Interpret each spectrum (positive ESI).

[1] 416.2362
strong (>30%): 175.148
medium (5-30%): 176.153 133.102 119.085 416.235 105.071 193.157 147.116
[M+H]+ of C23H33N3O2S; best candidate, uncertain: Cc1cc(C(C)(C)C)cc(C)c1CN1CCN(c2ccc(S(N)(=O)=O)cc2)CC1. (p = 0.53). RT 5.4 min.
Assigned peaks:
119.085 C9H11+
147.116 C11H15+
175.148 C13H19+
416.235 C23H34N3O2S+ (precursor)
Candidates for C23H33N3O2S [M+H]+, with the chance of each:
0.53 Cc1cc(C(C)(C)C)cc(C)c1CN1CCN(c2ccc(S(N)(=O)=O)cc2)CC1
0.47 something else

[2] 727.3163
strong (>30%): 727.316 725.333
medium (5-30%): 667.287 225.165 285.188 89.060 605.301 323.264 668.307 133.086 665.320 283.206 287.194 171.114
By mass alone: 89.060 C4H9O2+. RT 5.4 min.

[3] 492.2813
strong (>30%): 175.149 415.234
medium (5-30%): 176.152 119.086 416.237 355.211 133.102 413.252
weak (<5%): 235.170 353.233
C23H42NO10+; most likely C23H38O10 as [M+NH4]+. No structure assigned. RT 5.4 min.

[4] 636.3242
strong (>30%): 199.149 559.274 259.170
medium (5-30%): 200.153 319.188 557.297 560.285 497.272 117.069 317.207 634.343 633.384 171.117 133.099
By mass alone: 171.117 C13H15+, 117.069 C9H9+. RT 5.3 min.

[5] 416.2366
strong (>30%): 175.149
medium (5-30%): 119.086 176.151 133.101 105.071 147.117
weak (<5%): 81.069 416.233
[M+H]+ of C23H33N3O2S; best candidate, uncertain: Cc1cc(C(C)(C)C)cc(C)c1CN1CCN(c2ccc(S(N)(=O)=O)cc2)CC1. (p = 0.53). RT 5.4 min.
Assigned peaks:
81.069 C6H9+
119.086 C9H11+
147.117 C11H15+
175.149 C13H19+
416.233 C23H34N3O2S+ (precursor)
Candidates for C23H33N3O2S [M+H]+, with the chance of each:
0.53 Cc1cc(C(C)(C)C)cc(C)c1CN1CCN(c2ccc(S(N)(=O)=O)cc2)CC1
0.47 something else

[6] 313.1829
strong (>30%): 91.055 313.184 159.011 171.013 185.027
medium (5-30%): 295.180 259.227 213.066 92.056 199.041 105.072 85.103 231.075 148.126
Tentative composition C17H29O3S+. RT 5.3 min.

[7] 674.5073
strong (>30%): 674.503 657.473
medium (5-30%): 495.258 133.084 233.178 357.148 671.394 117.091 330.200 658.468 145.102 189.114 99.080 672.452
Composition C33H72NO12+; not identified further. This scan alone may not settle the call. RT 5.3 min.

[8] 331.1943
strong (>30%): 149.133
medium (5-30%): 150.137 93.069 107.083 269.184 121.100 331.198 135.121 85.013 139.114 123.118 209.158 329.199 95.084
By mass alone: 149.133 C11H17+, 121.100 C9H13+, 93.069 C7H9+. RT 5.3 min.

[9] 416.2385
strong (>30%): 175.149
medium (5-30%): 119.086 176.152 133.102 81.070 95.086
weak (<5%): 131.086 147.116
Tentative composition C23H34N3O2S+. RT 5.4 min.

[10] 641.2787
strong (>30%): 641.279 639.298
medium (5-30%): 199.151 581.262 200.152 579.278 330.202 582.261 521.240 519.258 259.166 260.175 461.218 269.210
No confident match or formula. RT 5.3 min.

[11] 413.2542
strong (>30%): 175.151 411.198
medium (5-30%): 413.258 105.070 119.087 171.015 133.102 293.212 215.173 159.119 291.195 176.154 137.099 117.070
Tentative composition C22H37O7+. This scan alone may not settle the call. Much of the strong signal is not assigned to this ion. RT 5.4 min.

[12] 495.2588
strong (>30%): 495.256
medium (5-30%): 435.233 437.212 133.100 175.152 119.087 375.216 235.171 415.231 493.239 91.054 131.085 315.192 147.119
Tentative composition C24H40NaO9+. This scan alone may not settle the call. (p = 0.79). RT 5.4 min.
Assigned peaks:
91.054 C7H7+
131.085 C10H11+
315.192 C18H28NaO3+
375.216 C22H31O5+
435.233 C22H36NaO7+
437.212 C21H34NaO8+
495.256 C24H40NaO9+ (precursor)

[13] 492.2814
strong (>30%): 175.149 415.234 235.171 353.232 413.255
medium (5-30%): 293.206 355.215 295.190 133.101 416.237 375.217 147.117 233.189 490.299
Composition C23H42NO10+; not identified further. Class: Carboxylic acids and derivatives. (p = 0.94). RT 5.3 min.
Assigned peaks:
147.117 C11H15+
233.189 C16H25O+
295.190 C17H27O4+
353.232 C20H33O5+
355.215 C22H29NO3+•
375.217 C22H31O5+
413.255 C22H37O7+
415.234 C21H35O8+

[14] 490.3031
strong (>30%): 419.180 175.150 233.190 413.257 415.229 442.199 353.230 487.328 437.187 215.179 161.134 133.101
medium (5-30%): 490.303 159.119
Tentative composition C24H44NO9+. This scan alone may not settle the call. Much of the strong signal is not assigned to this ion. RT 5.4 min.

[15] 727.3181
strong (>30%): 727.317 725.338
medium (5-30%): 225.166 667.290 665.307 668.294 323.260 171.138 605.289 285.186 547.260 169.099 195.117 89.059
By mass alone: 171.138 C10H19O2+, 89.059 C4H9O2+. RT 5.4 min.

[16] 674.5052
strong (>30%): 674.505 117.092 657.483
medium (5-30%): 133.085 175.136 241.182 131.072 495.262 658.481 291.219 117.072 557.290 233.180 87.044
Composition C33H72NO12+; not identified further. This scan alone may not settle the call. RT 5.3 min.

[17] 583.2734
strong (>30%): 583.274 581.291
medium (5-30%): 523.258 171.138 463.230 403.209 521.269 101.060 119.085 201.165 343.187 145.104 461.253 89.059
Tentative composition C27H44NaO12+. This scan alone may not settle the call. RT 5.5 min.

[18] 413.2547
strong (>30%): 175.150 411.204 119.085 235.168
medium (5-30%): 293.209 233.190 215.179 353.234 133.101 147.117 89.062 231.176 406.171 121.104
Tentative composition C22H37O7+. RT 5.3 min.

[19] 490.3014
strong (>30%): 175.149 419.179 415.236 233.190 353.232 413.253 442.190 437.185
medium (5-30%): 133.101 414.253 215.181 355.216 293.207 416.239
Tentative composition C24H44NO9+. This scan alone may not settle the call. RT 5.4 min.

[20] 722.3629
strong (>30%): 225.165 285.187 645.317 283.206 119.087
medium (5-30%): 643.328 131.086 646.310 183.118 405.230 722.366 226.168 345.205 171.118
Tentative composition C33H56NO16+. This scan alone may not settle the call. RT 5.4 min.

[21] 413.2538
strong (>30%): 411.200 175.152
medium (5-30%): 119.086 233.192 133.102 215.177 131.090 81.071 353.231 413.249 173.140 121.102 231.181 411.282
Tentative composition C22H37O7+. RT 5.4 min.

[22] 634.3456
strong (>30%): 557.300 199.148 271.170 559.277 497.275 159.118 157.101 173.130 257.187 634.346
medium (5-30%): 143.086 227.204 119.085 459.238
Tentative composition C30H52NO13+. This ion alone may not settle the call. (p = 0.68). RT 5.4 min.
Assigned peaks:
119.085 C9H11+
143.086 C11H11+
157.101 C12H13+
199.148 C15H19+
271.170 C18H23O2+
497.275 C26H41O9+
634.346 C30H52NO13+ (precursor)

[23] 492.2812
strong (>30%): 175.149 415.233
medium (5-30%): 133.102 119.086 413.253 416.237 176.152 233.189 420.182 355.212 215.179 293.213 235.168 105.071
C23H42NO10+; most likely C23H38O10 as [M+NH4]+. No structure assigned. Class: Carboxylic acids and derivatives. (p = 0.84). RT 5.4 min.
Assigned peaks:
105.071 C8H9+
119.086 C9H11+
175.149 C13H19+
215.179 C16H23+
233.189 C16H25O+
235.168 C15H23O2+
355.212 C19H31O6+
413.253 C22H37O7+
415.233 C21H35O8+
Candidates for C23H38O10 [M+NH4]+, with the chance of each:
0.09 (4,6,7,9-tetraacetyloxy-5-propyldecan-2-yl) acetate, CCCC(C(CC(C)OC(C)=O)OC(C)=O)C(OC(C)=O)C(CC(C)OC(C)=O)OC(C)=O
0.05 CCCC(CC(CC(CC(CC(C)OC(C)=O)OC(C)=O)OC(C)=O)OC(C)=O)OC(C)=O (in silico)
0.86 something else

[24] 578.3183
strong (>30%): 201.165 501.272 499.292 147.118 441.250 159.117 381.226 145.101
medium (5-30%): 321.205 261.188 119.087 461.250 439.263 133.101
Tentative composition C27H48NO12+. (p = 0.67). RT 5.5 min.
Assigned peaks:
145.101 C11H13+
159.117 C12H15+
201.165 C15H21+
321.205 C19H29O4+
381.226 C21H33O6+
461.250 C26H37O7+
499.292 C26H43O9+

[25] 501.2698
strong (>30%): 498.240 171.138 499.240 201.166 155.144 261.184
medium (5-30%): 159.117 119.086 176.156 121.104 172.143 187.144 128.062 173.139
Tentative composition C25H41O10+. This scan alone may not settle the call. RT 5.5 min.

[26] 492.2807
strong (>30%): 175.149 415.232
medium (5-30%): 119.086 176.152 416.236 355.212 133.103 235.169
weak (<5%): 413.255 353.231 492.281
C23H42NO10+; most likely C23H38O10 as [M+NH4]+. No structure assigned. Class: Carboxylic acids and derivatives. (p = 0.87). RT 5.4 min.
Assigned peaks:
119.086 C9H11+
175.149 C13H19+
235.169 C15H23O2+
353.231 C20H33O5+
355.212 C19H31O6+
413.255 C22H37O7+
415.232 C21H35O8+
492.281 C23H42NO10+ (precursor)
Candidates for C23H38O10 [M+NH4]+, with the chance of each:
0.09 (4,6,7,9-tetraacetyloxy-5-propyldecan-2-yl) acetate, CCCC(C(CC(C)OC(C)=O)OC(C)=O)C(OC(C)=O)C(CC(C)OC(C)=O)OC(C)=O
0.05 CCCC(CC(CC(CC(CC(C)OC(C)=O)OC(C)=O)OC(C)=O)OC(C)=O)OC(C)=O (in silico)
0.86 something else

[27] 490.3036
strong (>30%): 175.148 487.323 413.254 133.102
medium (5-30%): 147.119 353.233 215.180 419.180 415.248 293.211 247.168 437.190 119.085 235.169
C24H44NO9+; most likely C24H40O9 as [M+NH4]+. No structure assigned. (p = 0.85). RT 5.3 min.
Assigned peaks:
119.085 C9H11+
175.148 C13H19+
215.180 C16H23+
235.169 C15H23O2+
247.168 C16H23O2+
293.211 C18H29O3+
353.233 C20H33O5+
413.254 C22H37O7+

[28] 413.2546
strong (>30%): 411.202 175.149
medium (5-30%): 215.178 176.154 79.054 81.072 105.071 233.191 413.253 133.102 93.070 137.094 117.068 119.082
Tentative composition C22H37O7+. This scan alone may not settle the call. Much of the strong signal is not assigned to this ion. RT 5.3 min.

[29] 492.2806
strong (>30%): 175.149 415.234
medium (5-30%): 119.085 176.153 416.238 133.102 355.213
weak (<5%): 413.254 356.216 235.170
C23H42NO10+; most likely C23H38O10 as [M+NH4]+. No structure assigned. RT 5.4 min.

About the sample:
Organism: Homo sapiens
MS platform: maXis
Study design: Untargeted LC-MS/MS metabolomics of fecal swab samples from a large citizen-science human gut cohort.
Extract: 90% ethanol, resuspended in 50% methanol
Clinical group: unhealthy (not otherwise specified)
Material: feces
Project: AmericanGut3K dataset
Keywords: Fecal
